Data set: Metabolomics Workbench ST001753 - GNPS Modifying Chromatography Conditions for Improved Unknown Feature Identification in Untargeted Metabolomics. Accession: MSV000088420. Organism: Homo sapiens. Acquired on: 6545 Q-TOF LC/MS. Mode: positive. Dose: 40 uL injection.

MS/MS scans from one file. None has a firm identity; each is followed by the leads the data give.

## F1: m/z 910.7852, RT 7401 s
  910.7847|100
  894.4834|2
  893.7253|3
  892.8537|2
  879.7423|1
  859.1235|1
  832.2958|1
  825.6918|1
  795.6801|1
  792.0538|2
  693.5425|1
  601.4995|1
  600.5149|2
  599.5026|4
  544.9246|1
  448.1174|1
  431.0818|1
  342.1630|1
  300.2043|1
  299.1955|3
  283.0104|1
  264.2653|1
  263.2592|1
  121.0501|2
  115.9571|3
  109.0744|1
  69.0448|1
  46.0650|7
Tentative composition C58H104NO6+.

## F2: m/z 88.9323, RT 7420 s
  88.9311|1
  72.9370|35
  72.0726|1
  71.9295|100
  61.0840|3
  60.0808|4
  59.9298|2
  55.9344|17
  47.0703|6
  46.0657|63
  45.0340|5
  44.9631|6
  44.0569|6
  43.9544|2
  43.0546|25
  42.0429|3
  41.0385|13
Reads as iron adduct ion (FeHO2+).

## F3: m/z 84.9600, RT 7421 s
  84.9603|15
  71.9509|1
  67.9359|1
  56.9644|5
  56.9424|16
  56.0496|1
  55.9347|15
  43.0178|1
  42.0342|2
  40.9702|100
Likely inorganic or metal-containing ion.

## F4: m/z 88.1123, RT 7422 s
  88.1114|8 precursor
  72.9372|2
  71.9298|3
  70.9423|1
  60.0816|8 C3H10N+ loss of C2H4
  59.9305|2
  58.0647|1
  56.0488|2
  55.9577|8
  55.9342|5
  47.0682|2
  46.0656|100 C2H8N+ loss of C3H6
  44.0503|12 C2H6N+ loss of C3H8
  43.0546|34 C3H7+ loss of C2H7N
  43.0178|3
  41.0391|48 C3H5+ loss of C2H9N
Likely formula C5H13N ([M+H]+, ion C5H14N+). Class: Organonitrogen compounds.
Chance of each structure for C5H13N [M+H]+: N-ethylpropan-1-amine, CCCNCC 0.16 | N,N-dimethylpropan-1-amine, CCCN(C)C 0.08 | N-ethylpropan-2-amine, CCNC(C)C 0.04 | methanidyl-methyl-propan-2-ylazanium, [CH2-][NH+](C)C(C)C 0.03 | something else 0.69

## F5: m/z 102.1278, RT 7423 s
  102.1274|43 precursor
  84.9370|1
  74.0968|46 C4H12N+ loss of C2H4
  73.9299|4
  72.9367|9
  72.0810|28 C4H10N+ loss of C2H6
  59.0681|2
  58.0652|100 C3H8N+ loss of C3H8
  57.9338|1
  57.0701|3
  56.9356|2
  55.9571|2
  46.0656|48 C2H8N+ loss of C4H8
  46.0282|3
  44.0504|13 C2H6N+ loss of C4H10
  41.0391|12 C3H5+ loss of C3H11N
Likely Triethylamine, CCN(CC)CC (C6H15N, [M+H]+). Class: Organonitrogen compounds.
Chance of each structure for C6H15N [M+H]+: Triethylamine, CCN(CC)CC 0.80 | something else 0.20

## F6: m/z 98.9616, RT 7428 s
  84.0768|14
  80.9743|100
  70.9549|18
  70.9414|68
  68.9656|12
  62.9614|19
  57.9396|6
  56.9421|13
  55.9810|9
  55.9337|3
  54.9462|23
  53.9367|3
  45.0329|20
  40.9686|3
Likely inorganic or metal-containing ion.

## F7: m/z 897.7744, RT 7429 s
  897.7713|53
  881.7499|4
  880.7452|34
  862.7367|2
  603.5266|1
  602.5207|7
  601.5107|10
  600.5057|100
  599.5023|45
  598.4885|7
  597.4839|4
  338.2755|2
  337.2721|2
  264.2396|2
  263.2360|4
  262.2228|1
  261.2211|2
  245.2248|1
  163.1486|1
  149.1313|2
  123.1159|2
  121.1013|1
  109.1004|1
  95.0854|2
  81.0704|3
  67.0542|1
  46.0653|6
Precursor loses NH3 to 880.7452. Fragments with one fitting formula: 46.0653 C2H8N+. No confident formula. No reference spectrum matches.

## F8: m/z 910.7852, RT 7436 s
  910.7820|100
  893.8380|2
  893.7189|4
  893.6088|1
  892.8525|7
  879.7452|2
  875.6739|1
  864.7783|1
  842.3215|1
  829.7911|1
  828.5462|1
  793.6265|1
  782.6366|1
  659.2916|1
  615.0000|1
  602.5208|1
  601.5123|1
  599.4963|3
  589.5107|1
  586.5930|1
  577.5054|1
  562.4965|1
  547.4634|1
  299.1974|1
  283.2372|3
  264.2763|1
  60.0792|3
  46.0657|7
Tentative composition C58H104NO6+.

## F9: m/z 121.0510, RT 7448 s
  121.0506|100 precursor
  94.0399|67 C4H4N3+ loss of HCN
  67.0293|18 C3H3N2+ loss of C2H2N2
  65.0393|1
  52.0181|3
  43.0294|4
Likely Purine, c1ncc2nc[nH]c2n1 (C5H4N4, [M+H]+).
Chance of each structure for C5H4N4 [M+H]+: Purine, c1ncc2nc[nH]c2n1 0.86 | something else 0.14

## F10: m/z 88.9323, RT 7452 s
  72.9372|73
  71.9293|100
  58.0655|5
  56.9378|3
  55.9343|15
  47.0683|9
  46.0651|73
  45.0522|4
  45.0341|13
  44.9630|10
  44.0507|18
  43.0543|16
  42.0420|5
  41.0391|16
Reads as iron adduct ion (FeHO2+).

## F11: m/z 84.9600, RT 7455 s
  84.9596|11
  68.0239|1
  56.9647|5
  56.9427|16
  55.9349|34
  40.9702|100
Likely inorganic or metal-containing ion.

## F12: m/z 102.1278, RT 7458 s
  102.1279|48 precursor
  87.0667|3
  84.9371|1
  74.0967|32 C4H12N+ loss of C2H4
  73.9528|3
  73.9350|5
  72.9349|1
  72.0811|14 C4H10N+ loss of C2H6
  71.9529|2
  67.9353|4
  59.9281|1
  59.0737|3
  58.0652|100 C3H8N+ loss of C3H8
  57.9353|3
  57.0695|9 C4H9+ loss of C2H7N
  56.0495|2
  53.9390|1
  46.0656|53 C2H8N+ loss of C4H8
  44.0499|15 C2H6N+ loss of C4H10
  43.0542|3
  41.0391|5 C3H5+ loss of C3H11N
Likely Triethylamine, CCN(CC)CC (C6H15N, [M+H]+). Class: Organonitrogen compounds.
Chance of each structure for C6H15N [M+H]+: Triethylamine, CCN(CC)CC 0.80 | something else 0.20

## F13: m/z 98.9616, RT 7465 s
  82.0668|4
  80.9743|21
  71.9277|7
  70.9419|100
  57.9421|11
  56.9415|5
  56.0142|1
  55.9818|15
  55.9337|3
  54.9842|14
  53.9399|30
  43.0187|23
Likely inorganic or metal-containing ion.

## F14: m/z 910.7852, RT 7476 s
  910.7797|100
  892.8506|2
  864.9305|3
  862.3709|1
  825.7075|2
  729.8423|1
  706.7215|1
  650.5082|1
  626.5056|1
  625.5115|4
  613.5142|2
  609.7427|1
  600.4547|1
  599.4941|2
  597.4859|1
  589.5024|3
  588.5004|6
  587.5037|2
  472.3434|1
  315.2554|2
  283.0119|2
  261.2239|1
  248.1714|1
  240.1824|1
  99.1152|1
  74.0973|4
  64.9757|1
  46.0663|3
Tentative composition C58H104NO6+.

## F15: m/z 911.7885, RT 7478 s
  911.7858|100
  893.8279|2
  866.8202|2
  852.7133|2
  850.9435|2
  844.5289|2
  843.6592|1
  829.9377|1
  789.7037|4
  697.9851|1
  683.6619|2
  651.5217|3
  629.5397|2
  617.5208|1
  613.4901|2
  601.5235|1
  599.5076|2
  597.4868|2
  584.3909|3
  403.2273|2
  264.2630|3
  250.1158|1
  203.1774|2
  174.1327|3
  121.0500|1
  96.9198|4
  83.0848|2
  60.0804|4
Tentative composition C58H104NO6+. What was isolated is the M+1 isotope of that ion.
